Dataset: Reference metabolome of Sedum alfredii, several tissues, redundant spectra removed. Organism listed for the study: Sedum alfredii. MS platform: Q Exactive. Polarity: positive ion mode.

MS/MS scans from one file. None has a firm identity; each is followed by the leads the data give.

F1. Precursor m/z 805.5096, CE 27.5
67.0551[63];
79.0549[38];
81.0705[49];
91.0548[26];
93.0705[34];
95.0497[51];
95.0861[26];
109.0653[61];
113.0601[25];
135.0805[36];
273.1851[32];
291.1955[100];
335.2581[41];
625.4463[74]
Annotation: Ion formula probably C45H73O12+.
Fragment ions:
- 625.4463 C39H61O6+ (loss of C6H12O6)
- 335.2581 C21H35O3+
- 291.1955 C18H27O3+
- 273.1851 C18H25O2+
- 135.0805 C9H11O+
- 113.0601 C6H9O2+
- 109.0653 C7H9O+
- 95.0861 C7H11+
- 95.0497 C6H7O+
- 93.0705 C7H9+
- 91.0548 C7H7+
- 81.0705 C6H9+
- 79.0549 C6H7+
- 67.0551 C5H7+

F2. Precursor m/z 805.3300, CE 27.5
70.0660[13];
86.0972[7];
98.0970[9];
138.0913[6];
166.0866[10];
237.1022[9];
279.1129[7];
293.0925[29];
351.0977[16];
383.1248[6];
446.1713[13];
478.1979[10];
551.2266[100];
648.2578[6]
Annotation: Fragments with one fitting formula: 138.0913 C8H12NO+, 98.0970 C6H12N+, 86.0972 C5H12N+. Formula: undetermined. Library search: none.

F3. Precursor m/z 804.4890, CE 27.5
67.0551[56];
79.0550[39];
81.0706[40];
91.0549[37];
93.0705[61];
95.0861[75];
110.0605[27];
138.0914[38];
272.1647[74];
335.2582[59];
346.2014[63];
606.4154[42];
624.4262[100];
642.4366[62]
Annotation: Ion formula probably C44H70NO12+.
Fragment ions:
- 624.4262 C38H58NO6+ (loss of C6H12O6)
- 346.2014 C20H28NO4+
- 335.2582 C21H35O3+
- 272.1647 C17H22NO2+
- 138.0914 C8H12NO+
- 110.0605 C6H8NO+
- 95.0861 C7H11+
- 93.0705 C7H9+
- 91.0549 C7H7+
- 81.0706 C6H9+
- 79.0550 C6H7+
- 67.0551 C5H7+

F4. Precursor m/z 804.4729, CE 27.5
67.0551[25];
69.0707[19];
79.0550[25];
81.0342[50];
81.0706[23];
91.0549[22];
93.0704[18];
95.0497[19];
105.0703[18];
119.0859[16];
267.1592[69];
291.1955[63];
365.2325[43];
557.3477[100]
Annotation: Fragments with one fitting formula: 119.0859 C9H11+, 105.0703 C8H9+, 95.0497 C6H7O+, 93.0704 C7H9+, 91.0549 C7H7+, 81.0706 C6H9+, 81.0342 C5H5O+, 79.0550 C6H7+. Formula: undetermined. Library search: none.

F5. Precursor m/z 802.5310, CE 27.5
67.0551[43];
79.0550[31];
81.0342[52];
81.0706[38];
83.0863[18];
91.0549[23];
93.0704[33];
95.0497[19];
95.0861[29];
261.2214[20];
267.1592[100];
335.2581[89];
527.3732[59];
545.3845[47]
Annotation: Fragments with one fitting formula: 95.0861 C7H11+, 95.0497 C6H7O+, 93.0704 C7H9+, 91.0549 C7H7+, 83.0863 C6H11+, 81.0706 C6H9+, 81.0342 C5H5O+, 79.0550 C6H7+. Formula: undetermined. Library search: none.

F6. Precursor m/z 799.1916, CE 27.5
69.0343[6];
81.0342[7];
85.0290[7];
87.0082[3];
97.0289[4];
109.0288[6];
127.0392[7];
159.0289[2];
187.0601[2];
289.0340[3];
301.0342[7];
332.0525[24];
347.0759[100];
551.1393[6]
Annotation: Fragments with one fitting formula: 127.0392 C6H7O3+, 109.0288 C6H5O2+, 85.0290 C4H5O2+, 81.0342 C5H5O+. Formula: undetermined. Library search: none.

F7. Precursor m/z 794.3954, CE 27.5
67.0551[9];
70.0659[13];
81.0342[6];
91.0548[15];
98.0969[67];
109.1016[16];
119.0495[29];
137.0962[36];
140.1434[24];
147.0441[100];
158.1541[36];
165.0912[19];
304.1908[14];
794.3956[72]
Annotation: Ion formula probably C40H60NO15+.
Fragment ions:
- 794.3956 C40H60NO15+ (precursor)
- 304.1908 C18H26NO3+
- 165.0912 C10H13O2+
- 158.1541 C9H20NO+
- 147.0441 C9H7O2+
- 140.1434 C9H18N+
- 137.0962 C9H13O+
- 119.0495 C8H7O+
- 109.1016 C8H13+
- 98.0969 C6H12N+
- 91.0548 C7H7+
- 81.0342 C5H5O+
- 70.0659 C4H8N+
- 67.0551 C5H7+

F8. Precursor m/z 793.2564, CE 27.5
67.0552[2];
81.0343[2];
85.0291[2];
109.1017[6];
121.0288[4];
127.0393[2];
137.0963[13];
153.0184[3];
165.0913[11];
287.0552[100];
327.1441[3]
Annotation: Ion formula probably C37H45O19+.
Fragment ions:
- 287.0552 C15H11O6+
- 165.0913 C10H13O2+
- 137.0963 C9H13O+
- 121.0288 C7H5O2+
- 109.1017 C8H13+

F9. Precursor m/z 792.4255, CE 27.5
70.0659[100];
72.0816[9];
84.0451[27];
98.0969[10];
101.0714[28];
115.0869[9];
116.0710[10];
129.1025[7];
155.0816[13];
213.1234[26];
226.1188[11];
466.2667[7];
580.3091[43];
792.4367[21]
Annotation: C36H58N9O11+; most likely C36H57N9O11 as [M+H]+. No structure assigned.
Fragment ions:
- 792.4367 C36H58N9O11+ (precursor)
- 580.3091 C26H42N7O8+
- 226.1188 C10H16N3O3+
- 213.1234 C10H17N2O3+
- 155.0816 C7H11N2O2+
- 129.1025 C6H13N2O+
- 116.0710 C5H10NO2+
- 115.0869 C5H11N2O+
- 101.0714 C4H9N2O+
- 98.0969 C6H12N+
- 84.0451 C4H6NO+
- 72.0816 C4H10N+
- 70.0659 C4H8N+

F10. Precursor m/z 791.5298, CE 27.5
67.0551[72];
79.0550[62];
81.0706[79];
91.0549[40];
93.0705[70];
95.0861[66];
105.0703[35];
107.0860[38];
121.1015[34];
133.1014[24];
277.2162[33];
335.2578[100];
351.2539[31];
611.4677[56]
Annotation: Ion formula probably C45H75O11+.
Fragment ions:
- 611.4677 C39H63O5+ (loss of C6H12O6)
- 351.2539 C21H35O4+
- 277.2162 C18H29O2+
- 133.1014 C10H13+
- 121.1015 C9H13+
- 107.0860 C8H11+
- 105.0703 C8H9+
- 95.0861 C7H11+
- 93.0705 C7H9+
- 91.0549 C7H7+
- 81.0706 C6H9+
- 79.0550 C6H7+
- 67.0551 C5H7+

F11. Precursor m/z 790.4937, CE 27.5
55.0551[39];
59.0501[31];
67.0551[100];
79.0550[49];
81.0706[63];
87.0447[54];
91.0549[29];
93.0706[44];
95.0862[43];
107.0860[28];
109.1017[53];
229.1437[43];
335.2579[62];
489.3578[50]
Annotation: Fragments with one fitting formula: 109.1017 C8H13+, 107.0860 C8H11+, 95.0862 C7H11+, 93.0706 C7H9+, 91.0549 C7H7+, 87.0447 C4H7O2+, 81.0706 C6H9+, 79.0550 C6H7+. Formula: undetermined. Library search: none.

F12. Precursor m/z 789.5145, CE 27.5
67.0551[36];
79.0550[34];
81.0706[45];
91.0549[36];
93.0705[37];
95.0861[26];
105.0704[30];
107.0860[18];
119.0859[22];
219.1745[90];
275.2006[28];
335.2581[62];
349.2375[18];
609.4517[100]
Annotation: Neutral losses: C6H12O6 to 609.4517. Fragments with one fitting formula: 119.0859 C9H11+, 107.0860 C8H11+, 105.0704 C8H9+, 95.0861 C7H11+, 93.0705 C7H9+, 91.0549 C7H7+, 81.0706 C6H9+, 79.0550 C6H7+. Formula: undetermined. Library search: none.

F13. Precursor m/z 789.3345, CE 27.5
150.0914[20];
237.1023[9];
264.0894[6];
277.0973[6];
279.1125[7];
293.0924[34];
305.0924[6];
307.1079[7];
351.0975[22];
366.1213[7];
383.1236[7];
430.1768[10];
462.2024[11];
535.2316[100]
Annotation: Ion formula probably C41H49N4O12+.
Fragment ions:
- 535.2316 C26H35N2O10+
- 462.2024 C26H28N3O5+
- 430.1768 C25H24N3O4+
- 351.0975 C19H15N2O5+
- 307.1079 C18H15N2O3+
- 305.0924 C18H13N2O3+
- 293.0924 C17H13N2O3+
- 277.0973 C17H13N2O2+
- 237.1023 C15H13N2O+
- 150.0914 C9H12NO+

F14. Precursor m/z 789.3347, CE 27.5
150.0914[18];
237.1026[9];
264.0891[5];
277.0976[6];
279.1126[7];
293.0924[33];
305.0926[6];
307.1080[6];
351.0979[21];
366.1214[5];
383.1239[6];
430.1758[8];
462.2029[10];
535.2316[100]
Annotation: Ion formula probably C41H49N4O12+.
Fragment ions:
- 535.2316 C26H35N2O10+
- 462.2029 C26H28N3O5+
- 383.1239 C20H19N2O6+
- 351.0979 C19H15N2O5+
- 307.1080 C18H15N2O3+
- 305.0926 C18H13N2O3+
- 293.0924 C17H13N2O3+
- 277.0976 C17H13N2O2+
- 237.1026 C15H13N2O+
- 150.0914 C9H12NO+

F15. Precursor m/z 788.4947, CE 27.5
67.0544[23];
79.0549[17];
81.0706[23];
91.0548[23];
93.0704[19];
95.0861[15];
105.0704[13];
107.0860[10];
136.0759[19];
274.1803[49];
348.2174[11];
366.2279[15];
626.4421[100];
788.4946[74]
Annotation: Ion formula probably C44H70NO11+.
Fragment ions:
- 788.4946 C44H70NO11+ (precursor)
- 626.4421 C38H60NO6+ (loss of C6H10O5)
- 366.2279 C20H32NO5+
- 348.2174 C20H30NO4+
- 274.1803 C17H24NO2+
- 136.0759 C8H10NO+
- 107.0860 C8H11+
- 105.0704 C8H9+
- 95.0861 C7H11+
- 93.0704 C7H9+
- 91.0548 C7H7+
- 81.0706 C6H9+
- 79.0549 C6H7+
- 67.0544 C5H7+

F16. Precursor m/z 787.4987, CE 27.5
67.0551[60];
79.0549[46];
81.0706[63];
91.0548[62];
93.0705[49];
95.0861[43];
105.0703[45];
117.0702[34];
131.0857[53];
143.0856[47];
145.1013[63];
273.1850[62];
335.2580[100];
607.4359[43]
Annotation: Neutral losses: C6H12O6 to 607.4359. Fragments with one fitting formula: 145.1013 C11H13+, 143.0856 C11H11+, 131.0857 C10H11+, 117.0702 C9H9+, 105.0703 C8H9+, 95.0861 C7H11+, 93.0705 C7H9+, 91.0548 C7H7+, 81.0706 C6H9+, 79.0549 C6H7+. Formula: undetermined. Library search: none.

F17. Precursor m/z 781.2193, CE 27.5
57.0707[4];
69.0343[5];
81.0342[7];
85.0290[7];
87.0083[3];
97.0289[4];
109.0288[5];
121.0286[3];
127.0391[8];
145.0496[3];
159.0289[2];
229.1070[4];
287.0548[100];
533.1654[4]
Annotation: C35H41O20+; most likely C35H40O20 as [M+H]+. No structure assigned.

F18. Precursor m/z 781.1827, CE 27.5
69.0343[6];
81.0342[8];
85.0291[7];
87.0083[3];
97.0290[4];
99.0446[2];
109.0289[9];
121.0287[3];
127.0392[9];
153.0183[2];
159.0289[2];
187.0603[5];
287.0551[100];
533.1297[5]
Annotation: C34H37O21+; most likely C34H36O21 as [M+H]+. No structure assigned. Likely class: Flavonoids.
Fragment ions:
- 533.1297 C25H25O13+
- 287.0551 C15H11O6+
- 187.0603 C8H11O5+
- 127.0392 C6H7O3+
- 109.0289 C6H5O2+
- 97.0290 C5H5O2+
- 85.0291 C4H5O2+
- 81.0342 C5H5O+
- 69.0343 C4H5O+

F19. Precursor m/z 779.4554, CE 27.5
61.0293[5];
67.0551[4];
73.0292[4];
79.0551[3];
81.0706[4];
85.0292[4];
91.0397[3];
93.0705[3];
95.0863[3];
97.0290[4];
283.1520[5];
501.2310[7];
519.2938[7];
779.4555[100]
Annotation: C40H68NaO13+; most likely C40H68O13 as [M+Na]+. No structure assigned.
Fragment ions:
- 779.4555 C40H68NaO13+ (precursor)
- 519.2938 C27H44NaO8+
- 501.2310 C22H38NaO11+
- 283.1520 C13H24NaO5+
- 97.0290 C5H5O2+
- 95.0863 C7H11+
- 93.0705 C7H9+
- 91.0397 C3H7O3+
- 85.0292 C4H5O2+
- 81.0706 C6H9+
- 79.0551 C6H7+
- 73.0292 C3H5O2+
- 67.0551 C5H7+
- 61.0293 C2H5O2+

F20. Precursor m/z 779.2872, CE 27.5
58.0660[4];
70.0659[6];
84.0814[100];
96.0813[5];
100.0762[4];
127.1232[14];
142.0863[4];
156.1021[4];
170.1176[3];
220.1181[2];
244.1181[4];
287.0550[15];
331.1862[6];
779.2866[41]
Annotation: Fragments with one fitting formula: 127.1232 C7H15N2+, 96.0813 C6H10N+, 84.0814 C5H10N+. Formula: undetermined. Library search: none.

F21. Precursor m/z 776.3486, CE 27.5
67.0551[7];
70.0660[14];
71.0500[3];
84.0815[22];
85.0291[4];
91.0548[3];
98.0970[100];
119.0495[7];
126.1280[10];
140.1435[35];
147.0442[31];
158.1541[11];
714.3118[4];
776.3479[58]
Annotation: Fragments with one fitting formula: 158.1541 C9H20NO+, 140.1435 C9H18N+, 126.1280 C8H16N+, 98.0970 C6H12N+, 84.0815 C5H10N+. Formula: undetermined. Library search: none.

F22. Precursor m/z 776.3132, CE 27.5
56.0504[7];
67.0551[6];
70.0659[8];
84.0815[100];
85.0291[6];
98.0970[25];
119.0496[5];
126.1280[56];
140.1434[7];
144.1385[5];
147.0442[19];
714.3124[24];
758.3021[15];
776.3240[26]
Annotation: Fragments with one fitting formula: 140.1434 C9H18N+, 126.1280 C8H16N+, 98.0970 C6H12N+, 85.0291 C4H5O2+, 84.0815 C5H10N+. Formula: undetermined. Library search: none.

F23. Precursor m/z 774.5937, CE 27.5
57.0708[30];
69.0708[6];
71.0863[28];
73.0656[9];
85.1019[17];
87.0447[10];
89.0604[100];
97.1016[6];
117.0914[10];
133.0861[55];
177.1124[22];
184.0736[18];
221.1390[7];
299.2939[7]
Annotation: [M+NH4]+ of C39H80O13; a weak lead is CCCCCCCCCCCCCCCOCCOCCOCCOCCOCCOCCOCCOCCOCCOCCOCCOCCO or something close to it. Likely class: Organooxygen compounds.
Ranked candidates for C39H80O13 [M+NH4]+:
- CCCCCCCCCCCCCCCOCCOCCOCCOCCOCCOCCOCCOCCOCCOCCOCCOCCO (0.55)
- other (0.45)
Fragment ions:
- 221.1390 C10H21O5+
- 184.0736 C9H12O4+•
- 177.1124 C8H17O4+
- 133.0861 C6H13O3+
- 117.0914 C6H13O2+
- 97.1016 C7H13+
- 89.0604 C4H9O2+
- 87.0447 C4H7O2+
- 85.1019 C6H13+
- 73.0656 C4H9O+
- 71.0863 C5H11+
- 69.0708 C5H9+
- 57.0708 C4H9+

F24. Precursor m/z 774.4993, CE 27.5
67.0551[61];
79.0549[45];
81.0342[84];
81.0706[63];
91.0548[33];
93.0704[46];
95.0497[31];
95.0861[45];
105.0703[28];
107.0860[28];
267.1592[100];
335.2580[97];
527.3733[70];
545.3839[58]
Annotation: Fragments with one fitting formula: 107.0860 C8H11+, 105.0703 C8H9+, 95.0861 C7H11+, 95.0497 C6H7O+, 93.0704 C7H9+, 91.0548 C7H7+, 81.0706 C6H9+, 81.0342 C5H5O+, 79.0549 C6H7+. Formula: undetermined. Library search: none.

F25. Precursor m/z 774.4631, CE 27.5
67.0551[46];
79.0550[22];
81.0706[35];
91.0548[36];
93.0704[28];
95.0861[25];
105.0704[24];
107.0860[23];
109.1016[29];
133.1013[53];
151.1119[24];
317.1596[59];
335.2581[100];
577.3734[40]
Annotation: C39H68NO14+; most likely C39H64O14 as [M+NH4]+. No structure assigned.
Fragment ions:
- 335.2581 C21H35O3+
- 317.1596 C15H25O7+
- 151.1119 C10H15O+
- 133.1013 C10H13+
- 109.1016 C8H13+
- 107.0860 C8H11+
- 105.0704 C8H9+
- 95.0861 C7H11+
- 93.0704 C7H9+
- 91.0548 C7H7+
- 81.0706 C6H9+
- 79.0550 C6H7+
- 67.0551 C5H7+

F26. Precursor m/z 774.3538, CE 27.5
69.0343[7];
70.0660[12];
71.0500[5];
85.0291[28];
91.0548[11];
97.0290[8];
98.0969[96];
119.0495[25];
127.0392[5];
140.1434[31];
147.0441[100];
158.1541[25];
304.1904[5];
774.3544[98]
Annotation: Ion formula probably C36H56NO17+.
Fragment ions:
- 774.3544 C36H56NO17+ (precursor)
- 158.1541 C9H20NO+
- 147.0441 C9H7O2+
- 127.0392 C6H7O3+
- 119.0495 C8H7O+
- 97.0290 C5H5O2+
- 91.0548 C7H7+
- 85.0291 C4H5O2+
- 71.0500 C4H7O+
- 69.0343 C4H5O+

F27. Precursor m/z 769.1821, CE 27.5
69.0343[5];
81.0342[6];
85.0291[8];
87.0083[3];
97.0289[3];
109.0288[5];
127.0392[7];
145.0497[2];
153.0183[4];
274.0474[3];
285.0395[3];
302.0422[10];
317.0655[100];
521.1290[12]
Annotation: C33H37O21+; most likely C33H36O21 as [M+H]+. No structure assigned.

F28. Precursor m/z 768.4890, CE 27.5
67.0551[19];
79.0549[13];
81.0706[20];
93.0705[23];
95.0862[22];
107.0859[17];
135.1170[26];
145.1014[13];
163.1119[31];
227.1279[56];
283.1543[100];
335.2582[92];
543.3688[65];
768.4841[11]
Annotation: Fragments with one fitting formula: 163.1119 C11H15O+, 145.1014 C11H13+, 135.1170 C10H15+, 107.0859 C8H11+, 95.0862 C7H11+, 93.0705 C7H9+, 81.0706 C6H9+, 79.0549 C6H7+. Formula: undetermined. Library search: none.

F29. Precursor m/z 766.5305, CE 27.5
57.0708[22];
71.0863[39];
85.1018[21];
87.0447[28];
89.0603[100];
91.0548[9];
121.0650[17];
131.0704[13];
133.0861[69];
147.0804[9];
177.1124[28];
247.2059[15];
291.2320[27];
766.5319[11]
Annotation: [M+NH4]+ of C39H72O13; a weak lead is CCCCCCCCCc1ccc(OCCOCCOCCOCCOCCOCCOCCOCCOCCOCCOCCOCCO)cc1 or something close to it.
Ranked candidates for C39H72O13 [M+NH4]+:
- CCCCCCCCCc1ccc(OCCOCCOCCOCCOCCOCCOCCOCCOCCOCCOCCOCCO)cc1 (0.33)
- CCCCCCC(C)(C)c1ccc(OCCOCCOCCOCCOCCOCCOCCOCCOCCOCCOCCOCCO)cc1 (0.04)
- other (0.63)
Fragment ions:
- 766.5319 C39H76NO13+ (precursor)
- 291.2320 C19H31O2+
- 247.2059 C17H27O+
- 177.1124 C8H17O4+
- 147.0804 C10H11O+
- 133.0861 C6H13O3+
- 131.0704 C6H11O3+
- 121.0650 C8H9O+
- 91.0548 C7H7+
- 89.0603 C4H9O2+
- 87.0447 C4H7O2+
- 85.1018 C6H13+
- 71.0863 C5H11+
- 57.0708 C4H9+
